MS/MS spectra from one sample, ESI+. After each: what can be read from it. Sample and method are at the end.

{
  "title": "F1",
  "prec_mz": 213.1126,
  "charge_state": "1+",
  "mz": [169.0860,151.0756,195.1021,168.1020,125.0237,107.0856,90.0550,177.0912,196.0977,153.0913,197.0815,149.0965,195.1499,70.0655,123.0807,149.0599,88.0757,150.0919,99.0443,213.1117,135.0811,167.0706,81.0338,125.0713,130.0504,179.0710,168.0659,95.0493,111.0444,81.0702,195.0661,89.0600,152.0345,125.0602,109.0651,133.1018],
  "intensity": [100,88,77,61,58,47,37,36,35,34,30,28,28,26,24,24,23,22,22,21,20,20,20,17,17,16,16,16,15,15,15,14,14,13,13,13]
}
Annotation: Neutral losses: H2O to 195.1021, 2 H2O to 177.0912, C2H4O2 to 153.0913, CH2O2 + H2O to 149.0965. Small ions: 168.0659 C8H10NO3+, 150.0919 C9H12NO+, 149.0965 C10H13O+, 135.0811 C9H11O+, 133.1018 C10H13+, 125.0602 C7H9O2+, 125.0237 C6H5O3+, 123.0807 C8H11O+, 111.0444 C6H7O2+, 109.0651 C7H9O+, 107.0856 C8H11+, 99.0443 C5H7O2+, 95.0493 C6H7O+, 90.0550 C3H8NO2+, 89.0600 C4H9O2+, 88.0757 C4H10NO+, 81.0702 C6H9+, 81.0338 C5H5O+, 70.0655 C4H8N+. Often a marker: 70.0655 (proline immonium); isomers are possible. RT = 1.4 min

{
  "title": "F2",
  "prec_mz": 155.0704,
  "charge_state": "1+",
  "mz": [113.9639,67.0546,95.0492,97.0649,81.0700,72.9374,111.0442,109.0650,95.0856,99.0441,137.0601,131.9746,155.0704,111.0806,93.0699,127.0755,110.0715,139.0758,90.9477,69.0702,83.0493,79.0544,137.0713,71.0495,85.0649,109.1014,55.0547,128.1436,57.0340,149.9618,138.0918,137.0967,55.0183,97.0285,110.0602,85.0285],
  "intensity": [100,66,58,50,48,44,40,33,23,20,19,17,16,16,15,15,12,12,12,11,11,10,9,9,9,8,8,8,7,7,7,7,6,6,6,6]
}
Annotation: The ion is C8H11O3+. RT = 1.4 min.
Assigned peaks: 55.0183 C3H3O+; 55.0547 C4H7+; 57.0340 C3H5O+ (C5H6O2 lost); 67.0546 C5H7+ (C3H4O3 lost); 69.0702 C5H9+ (C3H2O3 lost); 71.0495 C4H7O+ (C4H4O2 lost); 79.0544 C6H7+ (C2H4O3 lost); 81.0700 C6H9+ (C2H2O3 lost); 83.0493 C5H7O+ (C3H4O2 lost); 85.0285 C4H5O2+ (C4H6O lost); 85.0649 C5H9O+ (C3H2O2 lost); 93.0699 C7H9+ (CH2O3 lost); 95.0492 C6H7O+ (C2H4O2 lost); 97.0285 C5H5O2+ (C3H6O lost); 97.0649 C6H9O+ (C2H2O2 lost); 99.0441 C5H7O2+ (C3H4O lost); 109.0650 C7H9O+ (CH2O2 lost); 111.0442 C6H7O2+ (C2H4O lost); 111.0806 C7H11O+ (CO2 lost); 127.0755 C7H11O2+ (CO lost); 137.0601 C8H9O2+ (H2O lost); 155.0704 C8H11O3+ precursor

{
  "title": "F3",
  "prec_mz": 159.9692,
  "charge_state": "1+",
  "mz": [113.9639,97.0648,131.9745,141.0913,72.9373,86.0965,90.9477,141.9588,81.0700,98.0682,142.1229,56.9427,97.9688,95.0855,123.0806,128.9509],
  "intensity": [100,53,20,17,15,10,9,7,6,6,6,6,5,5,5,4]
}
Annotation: Likely inorganic or metal-containing ion. RT = 1.3 min

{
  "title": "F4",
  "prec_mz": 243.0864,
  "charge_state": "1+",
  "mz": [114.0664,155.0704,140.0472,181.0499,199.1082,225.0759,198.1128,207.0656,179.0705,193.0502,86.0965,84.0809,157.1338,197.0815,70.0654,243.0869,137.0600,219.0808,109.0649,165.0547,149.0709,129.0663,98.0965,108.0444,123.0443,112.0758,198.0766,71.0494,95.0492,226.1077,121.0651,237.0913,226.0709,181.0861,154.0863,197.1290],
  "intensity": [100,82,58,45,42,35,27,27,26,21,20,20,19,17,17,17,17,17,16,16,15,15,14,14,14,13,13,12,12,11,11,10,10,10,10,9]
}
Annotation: Neutral losses: H2O to 225.0759, 2 H2O to 207.0656, CH2O2 to 197.0815, CH2O2 + H2O to 179.0705. Small ions: 155.0704 C8H11O3+, 137.0600 C8H9O2+, 123.0443 C7H7O2+, 121.0651 C8H9O+, 114.0664 C4H8N3O+, 112.0758 C6H10NO+, 109.0649 C7H9O+, 108.0444 C6H6NO+, 95.0492 C6H7O+, 84.0809 C5H10N+, 71.0494 C4H7O+, 70.0654 C4H8N+. Often a marker: 84.0809 (lysine or pipecolate immonium), 70.0654 (proline immonium); isomers are possible. RT = 1.2 min

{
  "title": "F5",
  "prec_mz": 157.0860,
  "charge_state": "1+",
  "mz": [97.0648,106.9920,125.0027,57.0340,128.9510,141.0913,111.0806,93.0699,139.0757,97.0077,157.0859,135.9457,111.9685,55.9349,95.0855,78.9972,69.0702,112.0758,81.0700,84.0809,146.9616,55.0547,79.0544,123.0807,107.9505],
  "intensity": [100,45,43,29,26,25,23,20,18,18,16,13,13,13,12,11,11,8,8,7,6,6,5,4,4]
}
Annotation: C8H13O3+; most likely C8H12O3 as [M+H]+. No structure assigned. RT = 1.3 min.
Assigned peaks: 55.0547 C4H7+; 57.0340 C3H5O+; 69.0702 C5H9+ (C3H4O3 lost); 79.0544 C6H7+ (C2H6O3 lost); 81.0700 C6H9+ (C2H4O3 lost); 93.0699 C7H9+ (CH2O2 + H2O lost); 95.0855 C7H11+ (CH2O3 lost); 97.0648 C6H9O+ (C2H4O2 lost); 111.0806 C7H11O+ (CH2O2 lost); 139.0757 C8H11O2+ (H2O lost); 157.0859 C8H13O3+ precursor

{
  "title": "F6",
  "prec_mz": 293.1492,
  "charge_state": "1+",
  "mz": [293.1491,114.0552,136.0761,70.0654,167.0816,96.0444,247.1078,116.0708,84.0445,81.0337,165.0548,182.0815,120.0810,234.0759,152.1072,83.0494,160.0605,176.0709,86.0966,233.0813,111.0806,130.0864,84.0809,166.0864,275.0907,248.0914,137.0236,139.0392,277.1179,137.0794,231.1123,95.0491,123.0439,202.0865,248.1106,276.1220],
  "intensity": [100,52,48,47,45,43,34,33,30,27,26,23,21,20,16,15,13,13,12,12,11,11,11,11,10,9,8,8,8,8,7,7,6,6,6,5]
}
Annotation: Best ion formula, uncertain: C15H21N2O4+. A better scan would help confirm this. RT = 1.3 min.
Assigned peaks: 70.0654 C4H8N+; 81.0337 C5H5O+; 83.0494 C5H7O+; 84.0445 C4H6NO+; 84.0809 C5H10N+; 86.0966 C5H12N+; 95.0491 C6H7O+; 96.0444 C5H6NO+; 111.0806 C7H11O+; 114.0552 C5H8NO2+; 116.0708 C5H10NO2+; 120.0810 C8H10N+; 123.0439 C7H7O2+; 130.0864 C6H12NO2+; 136.0761 C8H10NO+; 137.0236 C7H5O3+; 139.0392 C7H7O3+; 152.1072 C9H14NO+; 160.0605 C6H10NO4+; 165.0548 C9H9O3+; 166.0864 C9H12NO2+; 167.0816 C8H11N2O2+; 176.0709 C10H10NO2+; 182.0815 C9H12NO3+; 202.0865 C12H12NO2+ (C3H9NO2 lost); 231.1123 C13H15N2O2+ (C2H6O2 lost); 233.0813 C13H13O4+ (C2H8N2 lost); 234.0759 C12H12NO4+ (C3H9N lost); 247.1078 C13H15N2O3+ (C2H6O lost); 248.0914 C13H14NO4+ (C2H7N lost); 277.1179 C14H17N2O4+ (CH4 lost); 293.1491 C15H21N2O4+ precursor

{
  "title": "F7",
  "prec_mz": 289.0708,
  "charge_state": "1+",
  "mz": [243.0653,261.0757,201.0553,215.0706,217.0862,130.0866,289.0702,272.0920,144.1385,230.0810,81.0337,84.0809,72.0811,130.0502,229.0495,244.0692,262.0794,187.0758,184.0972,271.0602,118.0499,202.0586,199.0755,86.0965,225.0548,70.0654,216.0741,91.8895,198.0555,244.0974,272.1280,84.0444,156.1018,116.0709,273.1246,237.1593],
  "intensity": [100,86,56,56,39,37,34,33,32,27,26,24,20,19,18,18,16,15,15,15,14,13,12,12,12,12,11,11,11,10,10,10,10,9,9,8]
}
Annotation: Neutral losses: CO to 261.0757, CH2O2 to 243.0653, C2H4O2 to 229.0495, C2H2O3 to 215.0706. Small ions: 156.1018 C8H14NO2+, 130.0866 C6H12NO2+, 130.0502 C5H8NO3+, 118.0499 C4H8NO3+, 116.0709 C5H10NO2+, 86.0965 C5H12N+, 84.0809 C5H10N+, 84.0444 C4H6NO+, 81.0337 C5H5O+, 72.0811 C4H10N+, 70.0654 C4H8N+. Often a marker: 84.0809 (lysine or pipecolate immonium); isomers are possible. RT = 1.3 min

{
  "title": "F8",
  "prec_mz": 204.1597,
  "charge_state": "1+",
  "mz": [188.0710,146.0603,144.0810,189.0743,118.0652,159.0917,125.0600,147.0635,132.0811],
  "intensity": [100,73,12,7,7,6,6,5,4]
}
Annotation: Best ion formula, uncertain: C10H22NO3+. A better scan would help confirm this. Much of the strong signal is not assigned to this ion. RT = 1.2 min

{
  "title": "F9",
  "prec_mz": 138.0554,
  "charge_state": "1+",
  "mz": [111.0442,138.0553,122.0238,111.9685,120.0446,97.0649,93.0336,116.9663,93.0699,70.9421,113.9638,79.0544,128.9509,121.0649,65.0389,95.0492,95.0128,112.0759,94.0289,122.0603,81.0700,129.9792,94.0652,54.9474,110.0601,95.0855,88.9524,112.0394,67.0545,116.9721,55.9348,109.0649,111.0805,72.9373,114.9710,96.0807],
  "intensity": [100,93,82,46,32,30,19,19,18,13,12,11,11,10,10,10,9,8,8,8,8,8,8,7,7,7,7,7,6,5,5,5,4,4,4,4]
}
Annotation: Best ion formula, uncertain: C7H8NO2+. RT = 1.3 min.
Assigned peaks: 65.0389 C5H5+ (C2H3NO2 lost); 67.0545 C5H7+ (C2HNO2 lost); 79.0544 C6H7+ (CHNO2 lost); 93.0336 C6H5O+ (CH3NO lost); 94.0289 C5H4NO+ (C2H4O lost); 94.0652 C6H8N+ (CO2 lost); 95.0128 C5H3O2+ (C2H5N lost); 95.0492 C6H7O+ (HNCO lost); 110.0601 C6H8NO+ (CO lost); 111.0442 C6H7O2+ (HCN lost); 112.0394 C5H6NO2+ (C2H2 lost); 120.0446 C7H6NO+ (H2O lost); 122.0238 C6H4NO2+ (CH4 lost); 138.0553 C7H8NO2+ precursor

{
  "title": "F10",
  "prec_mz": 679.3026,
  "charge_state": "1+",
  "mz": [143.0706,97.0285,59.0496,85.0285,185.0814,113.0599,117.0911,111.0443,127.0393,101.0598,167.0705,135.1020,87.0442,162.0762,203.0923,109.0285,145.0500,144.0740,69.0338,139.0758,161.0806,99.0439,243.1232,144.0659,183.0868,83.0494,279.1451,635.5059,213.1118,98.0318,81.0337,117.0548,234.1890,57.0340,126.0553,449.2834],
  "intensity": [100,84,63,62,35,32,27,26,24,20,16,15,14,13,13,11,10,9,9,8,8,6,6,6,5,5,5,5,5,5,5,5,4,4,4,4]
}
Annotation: Best ion formula, uncertain: C27H51O19+. This ion alone may not settle the call. RT = 1.4 min.
Assigned peaks: 57.0340 C3H5O+; 59.0496 C3H7O+; 69.0338 C4H5O+; 81.0337 C5H5O+; 83.0494 C5H7O+; 85.0285 C4H5O2+; 87.0442 C4H7O2+; 97.0285 C5H5O2+; 99.0439 C5H7O2+; 101.0598 C5H9O2+; 109.0285 C6H5O2+; 111.0443 C6H7O2+; 113.0599 C6H9O2+; 117.0548 C5H9O3+; 117.0911 C6H13O2+; 127.0393 C6H7O3+; 135.1020 C6H15O3+; 139.0758 C8H11O2+; 143.0706 C7H11O3+; 145.0500 C6H9O4+; 161.0806 C7H13O4+; 167.0705 C9H11O3+; 183.0868 C6H15O6+; 185.0814 C9H13O4+; 203.0923 C9H15O5+; 213.1118 C11H17O4+; 243.1232 C12H19O5+; 279.1451 C12H23O7+

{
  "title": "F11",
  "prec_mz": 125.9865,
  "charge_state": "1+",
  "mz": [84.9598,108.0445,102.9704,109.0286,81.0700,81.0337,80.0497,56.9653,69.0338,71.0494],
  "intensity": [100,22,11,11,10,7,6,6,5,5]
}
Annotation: Probably not a sample metabolite as such: calcium adduct ion, CaC3H4NO2+. RT = 1.3 min

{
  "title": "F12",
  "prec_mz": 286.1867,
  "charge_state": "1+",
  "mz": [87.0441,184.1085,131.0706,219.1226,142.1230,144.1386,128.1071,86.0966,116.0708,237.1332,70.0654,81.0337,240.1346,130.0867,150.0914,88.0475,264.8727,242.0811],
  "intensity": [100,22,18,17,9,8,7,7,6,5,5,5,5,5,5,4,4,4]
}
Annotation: Best ion formula, uncertain: C11H28NO7+. A better scan would help confirm this. RT = 1.4 min.
Assigned peaks: 81.0337 C5H5O+; 87.0441 C4H7O2+; 131.0706 C6H11O3+; 150.0914 C9H12NO+; 219.1226 C10H19O5+ (CH9NO2 lost); 237.1332 C10H21O6+ (CH7NO lost)

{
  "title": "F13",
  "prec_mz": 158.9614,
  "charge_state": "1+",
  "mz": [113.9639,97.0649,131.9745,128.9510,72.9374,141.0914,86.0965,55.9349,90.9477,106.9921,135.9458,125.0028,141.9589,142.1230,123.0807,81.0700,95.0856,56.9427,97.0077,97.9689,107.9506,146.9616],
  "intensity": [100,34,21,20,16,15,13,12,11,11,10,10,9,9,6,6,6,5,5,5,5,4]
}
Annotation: Likely inorganic or metal-containing ion. RT = 1.3 min

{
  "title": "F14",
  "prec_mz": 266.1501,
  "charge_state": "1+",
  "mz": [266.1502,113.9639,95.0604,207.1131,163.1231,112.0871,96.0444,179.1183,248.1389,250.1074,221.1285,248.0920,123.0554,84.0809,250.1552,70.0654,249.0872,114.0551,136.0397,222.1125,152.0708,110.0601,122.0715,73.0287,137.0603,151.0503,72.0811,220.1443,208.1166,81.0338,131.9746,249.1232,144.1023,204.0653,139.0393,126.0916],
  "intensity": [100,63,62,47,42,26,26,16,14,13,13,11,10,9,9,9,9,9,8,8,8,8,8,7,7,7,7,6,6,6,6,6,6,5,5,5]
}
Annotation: C13H20N3O3+; most likely C13H19N3O3 as [M+H]+. No structure assigned. RT = 1.3 min.
Assigned peaks: 70.0654 C4H8N+; 72.0811 C4H10N+; 73.0287 C3H5O2+; 81.0338 C5H5O+; 84.0809 C5H10N+; 95.0604 C5H7N2+; 96.0444 C5H6NO+; 110.0601 C6H8NO+; 112.0871 C5H10N3+; 114.0551 C5H8NO2+; 122.0715 C6H8N3+; 123.0554 C6H7N2O+; 126.0916 C7H12NO+; 136.0397 C7H6NO2+; 137.0603 C8H9O2+; 139.0393 C7H7O3+; 144.1023 C7H14NO2+; 151.0503 C7H7N2O2+; 152.0708 C8H10NO2+; 163.1231 C10H15N2+; 179.1183 C10H15N2O+ (C3H5NO2 lost); 207.1131 C11H15N2O2+ (C2H5NO lost); 220.1443 C12H18N3O+ (CH2O2 lost); 221.1285 C12H17N2O2+ (CH3NO lost); 222.1125 C12H16NO3+ (CH4N2 lost); 248.1389 C13H18N3O2+ (H2O lost); 249.1232 C13H17N2O3+ (NH3 lost); 266.1502 C13H20N3O3+ precursor
Candidates for C13H19N3O3 [M+H]+, with the chance of each: pyroxamide, O=C(CCCCCCC(=O)Nc1cccnc1)NO, p=35%; other, p=65%

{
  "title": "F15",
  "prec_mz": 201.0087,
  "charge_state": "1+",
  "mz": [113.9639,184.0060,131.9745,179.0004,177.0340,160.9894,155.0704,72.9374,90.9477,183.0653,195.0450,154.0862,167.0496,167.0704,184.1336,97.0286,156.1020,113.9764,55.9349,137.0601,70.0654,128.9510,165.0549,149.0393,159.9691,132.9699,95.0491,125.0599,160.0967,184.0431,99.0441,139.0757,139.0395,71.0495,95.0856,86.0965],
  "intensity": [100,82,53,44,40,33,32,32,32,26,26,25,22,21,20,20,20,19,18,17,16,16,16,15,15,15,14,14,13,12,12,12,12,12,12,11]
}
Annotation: Probably not a sample metabolite as such: iron adduct ion, FeC7H10N2Na+. RT = 1.2 min

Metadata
Species: Homo sapiens
Acquired on: Q Exactive
Study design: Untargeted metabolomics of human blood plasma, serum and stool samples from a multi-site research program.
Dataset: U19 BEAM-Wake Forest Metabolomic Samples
